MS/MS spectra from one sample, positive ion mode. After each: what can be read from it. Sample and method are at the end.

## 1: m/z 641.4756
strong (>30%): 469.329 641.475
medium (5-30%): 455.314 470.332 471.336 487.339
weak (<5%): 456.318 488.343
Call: Best ion formula, uncertain: C38H66NaO6+. (p = 0.76). Observed at 6.1 min.
Peaks: 455.314 C27H44NaO4+ (loss of C11H22O2) | 469.329 C28H46NaO4+ (loss of C10H20O2) | 487.339 C28H48NaO5+ (loss of C10H18O) | 641.475 C38H66NaO6+ (precursor)

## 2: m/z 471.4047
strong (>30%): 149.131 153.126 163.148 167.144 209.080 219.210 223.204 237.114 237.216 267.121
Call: Best ion formula, uncertain: C28H55O5+. Observed at 6.1 min.

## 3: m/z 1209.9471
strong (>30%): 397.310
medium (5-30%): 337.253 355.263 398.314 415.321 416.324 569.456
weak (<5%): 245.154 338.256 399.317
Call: C74H129O12+; most likely C37H64O6 as [2M+H]+. No structure assigned. This ion alone may not settle the call. (p = 0.79). Observed at 5.9 min.
Peaks: 337.253 C24H33O+ | 355.263 C24H35O2+ | 397.310 C27H41O2+ | 415.321 C27H43O3+

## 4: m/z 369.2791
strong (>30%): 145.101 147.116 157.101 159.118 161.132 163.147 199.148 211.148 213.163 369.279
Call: Composition C25H37O2+; not identified further. Class: Steroids and steroid derivatives. (p = 0.99). Observed at 5.5 min.
Peaks: 145.101 C11H13+ | 147.116 C11H15+ | 157.101 C12H13+ | 161.132 C12H17+ | 163.147 C12H19+ | 199.148 C15H19+ (loss of C10H18O2) | 211.148 C16H19+ (loss of C9H18O2) | 213.163 C16H21+ (loss of C9H16O2) | 369.279 C25H37O2+ (precursor)

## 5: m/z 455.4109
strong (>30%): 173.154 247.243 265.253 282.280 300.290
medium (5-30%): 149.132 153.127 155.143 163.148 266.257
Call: C28H55O4+; most likely C28H54O4 as [M+H]+. No structure assigned. Class: Fatty Acyls. (p = 0.89). Observed at 6.6 min.
Peaks: 149.132 C11H17+ | 153.127 C10H17O+ | 155.143 C10H19O+ | 163.148 C12H19+ | 173.154 C10H21O2+ | 247.243 C18H31+ | 265.253 C18H33O+ (loss of C10H22O3)
Possible structures for C28H54O4 [M+H]+ (probability): FAHFA 28:0, CCCCCCCCCC(=O)OC(CCCCCCCCC)CCCCCCCC(=O)O 0.30 | 12-decanoyloxyoctadecanoic acid, CCCCCCCCCC(=O)OC(CCCCCC)CCCCCCCCCCC(=O)O 0.30 | 6-(2-methylhenicosan-9-yloxy)-6-oxohexanoic acid, CCCCCCCCCCCCC(CCCCCCC(C)C)OC(=O)CCCCC(=O)O 0.03 | 6-(2-methylhenicosan-10-yloxy)-6-oxohexanoic acid, CCCCCCCCCCCC(CCCCCCCC(C)C)OC(=O)CCCCC(=O)O 0.03 | not listed 0.34

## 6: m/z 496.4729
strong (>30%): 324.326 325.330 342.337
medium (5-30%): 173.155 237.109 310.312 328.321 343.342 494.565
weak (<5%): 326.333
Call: C31H62NO3+; most likely C31H61NO3 as [M+H]+. No structure assigned. Class: Fatty Acyls. (p = 0.89). Observed at 6.8 min.
Peaks: 324.326 C21H42NO+ (loss of C10H20O2) | 328.321 C20H42NO2+ (loss of C11H20O) | 342.337 C21H44NO2+ (loss of C10H18O)

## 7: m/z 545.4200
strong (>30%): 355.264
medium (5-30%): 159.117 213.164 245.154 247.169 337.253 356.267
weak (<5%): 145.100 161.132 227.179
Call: Composition C34H57O5+; not identified further. Class: Steroids and steroid derivatives. (p = 0.94). Observed at 5.4 min.
Peaks: 145.100 C11H13+ | 159.117 C12H15+ | 161.132 C12H17+ | 213.164 C16H21+ | 227.179 C17H23+ | 245.154 C16H21O2+ | 247.169 C16H23O2+ | 355.264 C24H35O2+ (loss of C10H22O3)
Possible structures (probability): CCCCCCCCCC(=O)OC1CCC2(C)C(C1)CC(O)C1C2CC(O)C2(C)C(C(C)CCC(=O)O)CCC12 as [M+H-H2O]+ 0.24 | CC(C)=CCCC(C)=CCOC(=O)CCC(C)C1CCC2C3C(O)CC4CC(O)CCC4(C)C3CC(O)C12C as [M+H]+ 0.13 | CCCCCC=CC=CCOC(=O)CCC(C)C1CCC2C3C(O)CC4CC(O)CCC4(C)C3CC(O)C12C as [M+H]+ (in silico) 0.03 | not listed 0.60

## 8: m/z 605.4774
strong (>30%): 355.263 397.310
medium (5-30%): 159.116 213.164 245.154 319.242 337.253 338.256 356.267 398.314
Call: C37H65O6+; most likely C37H64O6 as [M+H]+. No structure assigned. Some main peaks are unassigned, so the spectrum may be mixed. Observed at 5.9 min.

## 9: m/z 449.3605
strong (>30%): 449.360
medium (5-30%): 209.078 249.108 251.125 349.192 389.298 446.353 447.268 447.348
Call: Composition C26H50NaO4+; not identified further. This ion alone may not settle the call. Observed at 6.8 min.

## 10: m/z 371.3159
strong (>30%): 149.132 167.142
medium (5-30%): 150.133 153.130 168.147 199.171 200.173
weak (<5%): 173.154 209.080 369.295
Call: C22H43O4+; most likely C22H42O4 as [M+H]+. No structure assigned. Class: Fatty Acyls. (p = 0.98). Observed at 6.0 min.
Peaks: 149.132 C11H17+ | 167.142 C11H19O+
Possible structures for C22H42O4 [M+H]+ (probability): 3-undecanoyloxyundecanoic acid, CCCCCCCCCCC(=O)OC(CCCCCCCC)CC(=O)O 0.30 | not listed 0.70

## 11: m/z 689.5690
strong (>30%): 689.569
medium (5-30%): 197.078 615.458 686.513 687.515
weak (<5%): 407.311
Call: Best ion formula, uncertain: C41H78NaO6+. Observed at 5.6 min.

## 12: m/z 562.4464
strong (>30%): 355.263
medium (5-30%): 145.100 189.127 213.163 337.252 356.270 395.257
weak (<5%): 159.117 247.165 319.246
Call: Best ion formula, uncertain: C34H60NO5+. This ion alone may not settle the call. Some main peaks are unassigned, so the spectrum may be mixed. Observed at 5.4 min.

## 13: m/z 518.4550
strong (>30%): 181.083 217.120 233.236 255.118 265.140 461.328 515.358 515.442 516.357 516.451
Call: Best ion formula, uncertain: C33H60NO3+. A better scan would help confirm this. Observed at 6.8 min.

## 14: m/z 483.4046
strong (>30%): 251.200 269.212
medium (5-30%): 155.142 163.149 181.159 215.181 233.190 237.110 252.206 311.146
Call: Tentative formulas, best first: C29H55O5+, score 0.67. Top candidate: [M+H]+ of C29H54O5. Under C29H55O5+: peaks explained: 269.212 C16H29O3+, 251.200 C16H27O2+, 233.190 C16H25O+, 181.159 C12H21O+, 163.149 C12H19+, 155.142 C10H19O+. Observed at 6.0 min.

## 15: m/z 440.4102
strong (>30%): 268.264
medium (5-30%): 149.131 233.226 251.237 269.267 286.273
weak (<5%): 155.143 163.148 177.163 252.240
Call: C27H54NO3+; most likely C27H53NO3 as [M+H]+. No structure assigned. (p = 0.88). Observed at 6.5 min.
Peaks: 155.143 C10H19O+ | 163.148 C12H19+ | 233.226 C17H29+ | 251.237 C17H31O+ (loss of C10H23NO2) | 268.264 C17H34NO+ (loss of C10H20O2)

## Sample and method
MS platform: maXis
Preparation in this study: Chemically synthesized acyl ester mixtures; LC-MS/MS on Bruker maXis HD Q-ToF, Kinetex polar C18 column, water/acetonitrile with 0.1% formic acid gradient, positive mode.
Study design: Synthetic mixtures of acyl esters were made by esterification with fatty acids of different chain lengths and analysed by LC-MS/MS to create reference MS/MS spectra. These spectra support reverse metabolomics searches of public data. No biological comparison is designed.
Sample: run type: standard; material: synthetic acyl ester mixture with fatty acid C10:0; method: LC-MS/MS, maXis Q-ToF, positive mode
Data set: Synthetic mixtures of acyl esters
